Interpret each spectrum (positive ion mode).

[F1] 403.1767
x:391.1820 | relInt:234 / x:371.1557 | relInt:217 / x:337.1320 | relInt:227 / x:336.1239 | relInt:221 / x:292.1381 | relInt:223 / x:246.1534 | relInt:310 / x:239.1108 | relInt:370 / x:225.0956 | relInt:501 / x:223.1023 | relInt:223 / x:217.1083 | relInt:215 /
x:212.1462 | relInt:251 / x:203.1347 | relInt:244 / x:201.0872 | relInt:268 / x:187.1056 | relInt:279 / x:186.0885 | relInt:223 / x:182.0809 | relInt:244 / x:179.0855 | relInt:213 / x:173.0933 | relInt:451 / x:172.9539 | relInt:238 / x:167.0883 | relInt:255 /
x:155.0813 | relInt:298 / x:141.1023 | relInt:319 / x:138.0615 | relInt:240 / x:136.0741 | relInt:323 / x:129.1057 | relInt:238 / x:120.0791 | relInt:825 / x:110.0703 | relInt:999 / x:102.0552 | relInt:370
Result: Low-mass fragments fit 155.0813 C7H11N2O2+, 141.1023 C7H13N2O+, 110.0703 C5H8N3+, 102.0552 C4H8NO2+. Often a marker: 110.0703 (histidine immonium); isomers are possible. Formula: undetermined. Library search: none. It comes off at 1.2 min.

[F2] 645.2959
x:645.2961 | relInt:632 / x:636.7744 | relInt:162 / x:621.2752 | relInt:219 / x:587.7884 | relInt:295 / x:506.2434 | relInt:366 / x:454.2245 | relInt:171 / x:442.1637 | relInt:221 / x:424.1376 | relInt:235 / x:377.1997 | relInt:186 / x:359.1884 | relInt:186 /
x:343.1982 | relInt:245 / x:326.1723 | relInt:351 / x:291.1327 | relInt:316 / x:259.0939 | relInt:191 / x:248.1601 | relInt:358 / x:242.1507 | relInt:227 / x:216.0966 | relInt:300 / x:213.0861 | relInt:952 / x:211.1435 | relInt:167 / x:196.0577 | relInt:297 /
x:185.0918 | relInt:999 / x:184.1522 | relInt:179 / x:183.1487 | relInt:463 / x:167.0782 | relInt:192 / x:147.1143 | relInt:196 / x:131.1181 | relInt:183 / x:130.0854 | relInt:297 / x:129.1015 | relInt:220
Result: Low-mass fragments fit 131.1181 C6H15N2O+. Formula: undetermined. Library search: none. It comes off at 1.3 min.

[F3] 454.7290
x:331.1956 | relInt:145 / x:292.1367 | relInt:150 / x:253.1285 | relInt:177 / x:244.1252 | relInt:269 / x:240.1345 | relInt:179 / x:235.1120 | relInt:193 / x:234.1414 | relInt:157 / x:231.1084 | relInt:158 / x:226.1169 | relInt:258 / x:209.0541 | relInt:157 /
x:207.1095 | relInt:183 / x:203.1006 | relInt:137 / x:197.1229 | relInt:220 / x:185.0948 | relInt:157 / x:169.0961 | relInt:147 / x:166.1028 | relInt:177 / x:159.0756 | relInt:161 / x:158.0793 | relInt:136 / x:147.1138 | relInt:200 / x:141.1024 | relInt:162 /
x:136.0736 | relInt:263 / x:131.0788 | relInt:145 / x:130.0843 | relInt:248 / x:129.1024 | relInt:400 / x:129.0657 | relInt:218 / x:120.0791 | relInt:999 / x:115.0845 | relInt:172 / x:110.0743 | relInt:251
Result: Low-mass fragments fit 159.0756 C6H11N2O3+, 141.1024 C7H13N2O+, 129.0657 C5H9N2O2+. Formula: undetermined. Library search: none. It comes off at 1.3 min.

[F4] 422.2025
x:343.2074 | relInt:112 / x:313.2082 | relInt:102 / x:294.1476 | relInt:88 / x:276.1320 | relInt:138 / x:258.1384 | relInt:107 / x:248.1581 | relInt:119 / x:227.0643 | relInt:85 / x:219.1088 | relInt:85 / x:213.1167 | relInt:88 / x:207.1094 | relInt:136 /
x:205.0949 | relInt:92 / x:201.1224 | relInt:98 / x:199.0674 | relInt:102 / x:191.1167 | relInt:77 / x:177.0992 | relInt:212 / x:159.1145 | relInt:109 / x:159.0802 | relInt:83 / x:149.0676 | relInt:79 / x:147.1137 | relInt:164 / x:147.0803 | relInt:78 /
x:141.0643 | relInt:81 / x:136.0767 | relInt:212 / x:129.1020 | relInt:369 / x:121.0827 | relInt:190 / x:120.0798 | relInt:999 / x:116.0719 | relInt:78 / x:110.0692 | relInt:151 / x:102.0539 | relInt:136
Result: Low-mass fragments fit 102.0539 C4H8NO2+. Formula: undetermined. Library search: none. It comes off at 1.3 min.

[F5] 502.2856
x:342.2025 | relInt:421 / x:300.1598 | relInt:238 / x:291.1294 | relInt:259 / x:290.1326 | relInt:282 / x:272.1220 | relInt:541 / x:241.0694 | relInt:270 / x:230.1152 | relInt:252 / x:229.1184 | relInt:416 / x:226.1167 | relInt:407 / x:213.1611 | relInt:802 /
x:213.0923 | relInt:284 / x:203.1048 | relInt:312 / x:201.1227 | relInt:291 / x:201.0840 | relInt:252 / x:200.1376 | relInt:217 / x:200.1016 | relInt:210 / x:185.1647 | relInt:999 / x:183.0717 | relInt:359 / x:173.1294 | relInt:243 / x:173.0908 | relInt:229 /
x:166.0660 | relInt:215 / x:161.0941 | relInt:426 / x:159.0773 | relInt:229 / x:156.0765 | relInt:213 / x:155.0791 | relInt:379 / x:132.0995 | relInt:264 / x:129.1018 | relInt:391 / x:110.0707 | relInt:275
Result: Low-mass fragments fit 110.0707 C5H8N3+. Often a marker: 110.0707 (histidine immonium); isomers are possible. Formula: undetermined. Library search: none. It comes off at 1.5 min.

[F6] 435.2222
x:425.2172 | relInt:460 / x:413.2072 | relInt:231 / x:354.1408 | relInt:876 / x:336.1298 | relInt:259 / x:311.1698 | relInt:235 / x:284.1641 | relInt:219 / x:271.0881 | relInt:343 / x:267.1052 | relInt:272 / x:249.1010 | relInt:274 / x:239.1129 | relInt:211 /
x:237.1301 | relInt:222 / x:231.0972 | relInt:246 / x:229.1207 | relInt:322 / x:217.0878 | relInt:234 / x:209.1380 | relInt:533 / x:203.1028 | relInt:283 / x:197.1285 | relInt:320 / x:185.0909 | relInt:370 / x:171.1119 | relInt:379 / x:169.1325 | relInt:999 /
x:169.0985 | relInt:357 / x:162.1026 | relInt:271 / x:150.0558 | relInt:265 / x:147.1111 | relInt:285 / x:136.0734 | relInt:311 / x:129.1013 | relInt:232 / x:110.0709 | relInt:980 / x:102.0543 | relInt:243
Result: Low-mass fragments fit 110.0709 C5H8N3+, 102.0543 C4H8NO2+. Often a marker: 110.0709 (histidine immonium); isomers are possible. Formula: undetermined. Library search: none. It comes off at 1.5 min.

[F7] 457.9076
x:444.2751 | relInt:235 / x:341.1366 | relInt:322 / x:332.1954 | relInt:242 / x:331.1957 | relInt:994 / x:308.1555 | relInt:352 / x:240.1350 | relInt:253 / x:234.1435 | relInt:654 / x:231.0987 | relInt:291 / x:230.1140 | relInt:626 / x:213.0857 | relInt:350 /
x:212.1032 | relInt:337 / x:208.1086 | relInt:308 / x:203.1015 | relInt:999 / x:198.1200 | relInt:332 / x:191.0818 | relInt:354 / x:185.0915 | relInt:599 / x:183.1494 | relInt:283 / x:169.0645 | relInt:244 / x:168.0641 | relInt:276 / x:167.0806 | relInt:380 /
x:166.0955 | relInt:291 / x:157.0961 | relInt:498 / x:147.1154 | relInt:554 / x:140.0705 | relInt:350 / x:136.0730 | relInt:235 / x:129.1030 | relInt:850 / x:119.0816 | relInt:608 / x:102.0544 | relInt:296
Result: Low-mass fragments fit 140.0705 C7H10NO2+, 102.0544 C4H8NO2+. Formula: undetermined. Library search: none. It comes off at 1.5 min.

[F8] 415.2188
x:413.1172 | relInt:62 / x:355.1030 | relInt:80 / x:328.0511 | relInt:56 / x:327.9754 | relInt:55 / x:313.6885 | relInt:55 / x:300.2039 | relInt:63 / x:284.1205 | relInt:82 / x:283.1113 | relInt:60 / x:277.1786 | relInt:54 / x:201.1238 | relInt:546 | label:C9H17N2O3+ /
x:188.1080 | relInt:113 / x:187.1077 | relInt:999 | label:C8H15N2O3+ / x:183.1097 | relInt:68 / x:179.0434 | relInt:75 / x:173.0586 | relInt:59 | label:C11H9O2+ / x:171.1152 | relInt:83 / x:169.1006 | relInt:74 | label:C13H13+ / x:162.1027 | relInt:74 | label:C9H12N3+ / x:156.1047 | relInt:140 / x:153.0621 | relInt:67 /
x:147.1132 | relInt:82 | label:C6H15N2O2+ / x:146.0386 | relInt:53 / x:141.1023 | relInt:64 | label:C7H13N2O+ / x:139.0884 | relInt:86 / x:136.0739 | relInt:123 | label:C6H8N4+• / x:129.1056 | relInt:85 / x:113.9360 | relInt:56 / x:110.0695 | relInt:66
Result: Tentative composition C18H31N4O7+. This spectrum alone may not be enough to confirm it. It comes off at 1.6 min.

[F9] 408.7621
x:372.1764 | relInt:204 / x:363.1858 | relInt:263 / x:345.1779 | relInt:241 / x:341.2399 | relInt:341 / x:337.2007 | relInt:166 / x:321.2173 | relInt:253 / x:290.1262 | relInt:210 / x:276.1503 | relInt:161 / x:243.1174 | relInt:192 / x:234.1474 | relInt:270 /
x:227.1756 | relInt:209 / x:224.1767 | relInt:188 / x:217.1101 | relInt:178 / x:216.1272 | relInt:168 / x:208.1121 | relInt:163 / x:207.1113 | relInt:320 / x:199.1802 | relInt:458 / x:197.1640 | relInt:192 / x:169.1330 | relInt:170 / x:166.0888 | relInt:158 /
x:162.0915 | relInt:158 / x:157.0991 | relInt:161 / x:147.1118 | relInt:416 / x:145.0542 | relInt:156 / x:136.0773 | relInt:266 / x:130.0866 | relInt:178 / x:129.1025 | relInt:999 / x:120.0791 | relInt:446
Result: Low-mass fragments fit 147.1118 C6H15N2O2+, 130.0866 C6H12NO2+. Formula: undetermined. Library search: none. It comes off at 1.9 min.

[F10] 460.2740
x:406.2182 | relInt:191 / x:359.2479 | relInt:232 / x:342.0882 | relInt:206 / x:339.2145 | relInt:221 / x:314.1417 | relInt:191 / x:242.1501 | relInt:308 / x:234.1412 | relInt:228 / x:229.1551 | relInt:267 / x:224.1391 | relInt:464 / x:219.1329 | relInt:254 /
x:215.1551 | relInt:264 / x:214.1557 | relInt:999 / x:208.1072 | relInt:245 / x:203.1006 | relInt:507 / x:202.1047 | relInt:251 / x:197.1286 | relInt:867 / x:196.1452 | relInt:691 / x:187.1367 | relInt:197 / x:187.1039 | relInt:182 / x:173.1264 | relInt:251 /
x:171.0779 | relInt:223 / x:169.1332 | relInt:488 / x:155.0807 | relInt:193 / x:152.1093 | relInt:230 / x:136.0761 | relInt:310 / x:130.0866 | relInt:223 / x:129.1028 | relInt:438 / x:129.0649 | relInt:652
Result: Low-mass fragments fit 136.0761 C8H10NO+, 130.0866 C6H12NO2+, 129.0649 C5H9N2O2+. Often a marker: 136.0761 (tyrosine immonium); isomers are possible. Formula: undetermined. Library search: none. It comes off at 1.9 min.

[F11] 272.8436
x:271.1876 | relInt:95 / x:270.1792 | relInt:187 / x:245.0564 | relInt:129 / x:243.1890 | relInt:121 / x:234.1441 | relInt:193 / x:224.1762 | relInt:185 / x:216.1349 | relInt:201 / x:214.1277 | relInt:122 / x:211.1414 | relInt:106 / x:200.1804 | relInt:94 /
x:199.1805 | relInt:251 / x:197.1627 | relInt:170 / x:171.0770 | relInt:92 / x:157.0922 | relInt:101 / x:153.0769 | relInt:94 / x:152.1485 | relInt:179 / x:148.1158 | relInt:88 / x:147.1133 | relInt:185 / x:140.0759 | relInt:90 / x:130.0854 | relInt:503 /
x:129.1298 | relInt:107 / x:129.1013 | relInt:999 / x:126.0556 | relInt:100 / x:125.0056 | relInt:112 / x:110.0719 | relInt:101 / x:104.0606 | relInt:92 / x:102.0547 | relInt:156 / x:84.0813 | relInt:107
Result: Formula: undetermined. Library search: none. It comes off at 1.9 min.

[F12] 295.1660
x:268.9603 | relInt:98 / x:254.1430 | relInt:95 / x:251.1725 | relInt:94 / x:243.1628 | relInt:131 / x:219.1013 | relInt:92 | label:C13H15O3+ loss of C2H8N2O / x:213.1154 | relInt:109 | label:C14H15NO+• / x:200.9140 | relInt:114 / x:198.1238 | relInt:158 / x:194.0818 | relInt:143 | label:C10H12NO3+ / x:186.0970 | relInt:202 /
x:181.0629 | relInt:99 / x:180.0369 | relInt:91 / x:174.0419 | relInt:91 / x:172.0965 | relInt:107 | label:C8H14NO3+ / x:163.0391 | relInt:99 | label:C9H7O3+ / x:161.0756 | relInt:105 / x:158.0113 | relInt:99 / x:151.0231 | relInt:96 / x:147.1128 | relInt:94 | label:C6H15N2O2+ / x:136.0762 | relInt:999 | label:C8H10NO+ /
x:135.0644 | relInt:180 | label:C5H11O4+ / x:129.1040 | relInt:138 / x:120.0799 | relInt:324 / x:119.0498 | relInt:307 | label:C8H7O+ / x:103.0541 | relInt:190 | label:C8H7+ / x:100.0040 | relInt:96 / x:95.0941 | relInt:114 / x:91.0533 | relInt:161 | label:C7H7+
Result: [M+H]+ of C15H22N2O4; probably H-Tyr-Leu-OH, CC(C)CC(NC(=O)C(N)Cc1ccc(O)cc1)C(=O)O or a near isomer. This scan alone may not settle the call. It comes off at 2.0 min.
Possible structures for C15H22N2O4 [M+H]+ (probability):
H-Tyr-Leu-OH, CC(C)CC(NC(=O)C(N)Cc1ccc(O)cc1)C(=O)O: 0.33
H-Tyr-Ile-OH, CCC(C)C(NC(=O)C(N)Cc1ccc(O)cc1)C(=O)O: 0.08
not listed: 0.59

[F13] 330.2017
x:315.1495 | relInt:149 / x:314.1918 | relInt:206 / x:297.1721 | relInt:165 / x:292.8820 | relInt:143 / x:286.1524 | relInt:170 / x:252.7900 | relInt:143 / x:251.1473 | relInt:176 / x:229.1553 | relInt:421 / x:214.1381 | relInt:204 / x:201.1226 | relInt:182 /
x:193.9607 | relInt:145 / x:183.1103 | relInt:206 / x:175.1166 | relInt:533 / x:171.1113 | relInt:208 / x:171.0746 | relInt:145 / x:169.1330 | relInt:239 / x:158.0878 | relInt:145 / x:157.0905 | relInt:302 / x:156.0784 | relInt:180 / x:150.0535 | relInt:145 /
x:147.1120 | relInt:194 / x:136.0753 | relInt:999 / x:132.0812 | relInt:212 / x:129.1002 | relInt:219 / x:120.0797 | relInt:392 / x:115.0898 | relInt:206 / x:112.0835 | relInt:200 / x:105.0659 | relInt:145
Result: Low-mass fragments fit 147.1120 C6H15N2O2+, 132.0812 C9H10N+. Formula: undetermined. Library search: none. It comes off at 2.1 min.

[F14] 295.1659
x:289.0630 | relInt:57 / x:277.0959 | relInt:64 / x:265.1032 | relInt:59 / x:262.1432 | relInt:75 / x:260.2047 | relInt:54 / x:257.2512 | relInt:92 / x:250.1705 | relInt:55 / x:218.1479 | relInt:65 / x:205.1691 | relInt:54 | label:C13H21N2+ loss of C2H2O4 / x:199.0478 | relInt:56 /
x:194.0605 | relInt:54 / x:187.9435 | relInt:59 / x:176.0589 | relInt:57 / x:151.0192 | relInt:65 / x:149.1382 | relInt:59 / x:138.0646 | relInt:55 / x:137.0761 | relInt:150 / x:136.0756 | relInt:999 | label:C8H10NO+ / x:129.1025 | relInt:110 / x:125.0924 | relInt:72 /
x:120.0818 | relInt:213 / x:120.0523 | relInt:57 / x:119.0474 | relInt:105 / x:110.0668 | relInt:83 / x:107.0488 | relInt:54 | label:C7H7O+ / x:102.9874 | relInt:54 / x:97.1115 | relInt:54 / x:91.0573 | relInt:188
Result: Tentatively H-Tyr-Leu-OH, CC(C)CC(NC(=O)C(N)Cc1ccc(O)cc1)C(=O)O or a related isomer (C15H22N2O4, [M+H]+). It comes off at 2.1 min.

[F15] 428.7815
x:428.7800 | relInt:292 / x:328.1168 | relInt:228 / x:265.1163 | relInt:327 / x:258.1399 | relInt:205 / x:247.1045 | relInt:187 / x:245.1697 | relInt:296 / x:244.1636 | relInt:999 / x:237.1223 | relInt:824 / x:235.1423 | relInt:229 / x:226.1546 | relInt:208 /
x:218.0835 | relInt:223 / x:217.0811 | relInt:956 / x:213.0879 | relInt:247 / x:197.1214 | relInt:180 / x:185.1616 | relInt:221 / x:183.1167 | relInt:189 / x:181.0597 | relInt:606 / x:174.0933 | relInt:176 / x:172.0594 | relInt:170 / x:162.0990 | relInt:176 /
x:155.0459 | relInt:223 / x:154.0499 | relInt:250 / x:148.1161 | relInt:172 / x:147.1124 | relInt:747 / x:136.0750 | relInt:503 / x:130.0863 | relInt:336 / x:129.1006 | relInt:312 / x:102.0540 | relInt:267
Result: Low-mass fragments fit 154.0499 C7H8NO3+, 147.1124 C6H15N2O2+, 130.0863 C6H12NO2+, 102.0540 C4H8NO2+. Formula: undetermined. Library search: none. It comes off at 2.3 min.

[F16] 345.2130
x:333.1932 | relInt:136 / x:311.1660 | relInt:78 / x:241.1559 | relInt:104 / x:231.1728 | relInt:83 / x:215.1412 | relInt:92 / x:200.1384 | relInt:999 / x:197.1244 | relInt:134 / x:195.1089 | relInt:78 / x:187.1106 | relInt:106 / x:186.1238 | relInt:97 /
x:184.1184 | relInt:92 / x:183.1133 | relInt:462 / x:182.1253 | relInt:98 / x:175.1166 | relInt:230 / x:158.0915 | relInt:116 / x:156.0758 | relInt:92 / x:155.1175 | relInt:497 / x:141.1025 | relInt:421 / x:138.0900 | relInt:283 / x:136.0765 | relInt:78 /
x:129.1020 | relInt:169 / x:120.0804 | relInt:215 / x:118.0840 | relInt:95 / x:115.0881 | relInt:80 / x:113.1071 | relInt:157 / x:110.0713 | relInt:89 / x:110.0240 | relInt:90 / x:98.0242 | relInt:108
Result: Low-mass fragments fit 158.0915 C6H12N3O2+, 156.0758 C6H10N3O2+, 141.1025 C7H13N2O+, 113.1071 C6H13N2+, 110.0240 C5H4NO2+, 98.0242 C4H4NO2+. Tentative formulas, best first: C15H29N4O5+ (80% of fragment height). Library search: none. It comes off at 2.4 min.

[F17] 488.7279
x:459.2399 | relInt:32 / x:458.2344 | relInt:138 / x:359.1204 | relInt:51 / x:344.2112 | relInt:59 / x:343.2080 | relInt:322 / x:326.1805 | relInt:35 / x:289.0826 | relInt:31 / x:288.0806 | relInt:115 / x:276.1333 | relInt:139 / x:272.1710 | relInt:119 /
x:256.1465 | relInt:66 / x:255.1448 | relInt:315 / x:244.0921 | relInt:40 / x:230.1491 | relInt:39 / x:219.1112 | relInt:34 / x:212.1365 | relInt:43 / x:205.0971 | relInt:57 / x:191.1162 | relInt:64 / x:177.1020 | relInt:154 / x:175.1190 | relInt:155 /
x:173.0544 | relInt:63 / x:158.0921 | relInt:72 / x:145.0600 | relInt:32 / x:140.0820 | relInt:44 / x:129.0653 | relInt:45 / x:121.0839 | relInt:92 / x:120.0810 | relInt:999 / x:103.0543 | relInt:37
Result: Low-mass fragments fit 173.0544 C6H9N2O4+. Formula: undetermined. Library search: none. It comes off at 2.5 min.

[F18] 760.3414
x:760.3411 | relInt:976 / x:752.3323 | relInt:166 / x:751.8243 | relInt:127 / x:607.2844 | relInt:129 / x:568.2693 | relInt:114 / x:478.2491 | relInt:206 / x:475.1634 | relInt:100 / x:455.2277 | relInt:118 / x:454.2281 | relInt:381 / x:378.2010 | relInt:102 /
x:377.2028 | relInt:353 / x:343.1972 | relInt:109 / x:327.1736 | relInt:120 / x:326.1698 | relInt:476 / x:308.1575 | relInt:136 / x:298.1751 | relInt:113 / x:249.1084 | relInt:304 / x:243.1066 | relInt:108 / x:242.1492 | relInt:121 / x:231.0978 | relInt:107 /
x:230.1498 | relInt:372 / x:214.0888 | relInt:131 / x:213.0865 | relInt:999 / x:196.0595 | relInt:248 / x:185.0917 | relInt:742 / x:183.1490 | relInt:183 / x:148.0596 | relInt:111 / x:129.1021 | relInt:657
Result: Formula: undetermined. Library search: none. It comes off at 2.6 min.

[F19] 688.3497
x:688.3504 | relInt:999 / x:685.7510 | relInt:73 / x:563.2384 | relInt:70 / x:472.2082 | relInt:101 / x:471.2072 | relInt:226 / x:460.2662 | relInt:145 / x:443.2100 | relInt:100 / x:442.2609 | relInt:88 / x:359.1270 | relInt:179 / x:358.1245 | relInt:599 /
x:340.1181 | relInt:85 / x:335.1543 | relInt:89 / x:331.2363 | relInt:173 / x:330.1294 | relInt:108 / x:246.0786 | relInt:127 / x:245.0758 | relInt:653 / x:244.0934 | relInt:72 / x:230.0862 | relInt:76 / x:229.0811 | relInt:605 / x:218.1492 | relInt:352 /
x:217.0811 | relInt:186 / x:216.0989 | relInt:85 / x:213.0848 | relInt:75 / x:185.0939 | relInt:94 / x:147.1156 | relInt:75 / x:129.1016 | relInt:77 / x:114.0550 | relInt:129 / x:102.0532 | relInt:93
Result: Low-mass fragments fit 147.1156 C11H15+, 114.0550 C5H8NO2+. Formula: undetermined. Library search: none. It comes off at 2.6 min.

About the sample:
Source: Mus musculus
Instrument: maXis
Study design: Control mouse dataset with aqueous (A) and organic (B) extraction fractions of numbered samples, plus chow, stool, control and QC samples. Runs are triplicate injections of each sample.
Preparation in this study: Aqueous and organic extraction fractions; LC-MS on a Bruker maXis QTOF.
Extract: aqueous
Title: Mouse dataset
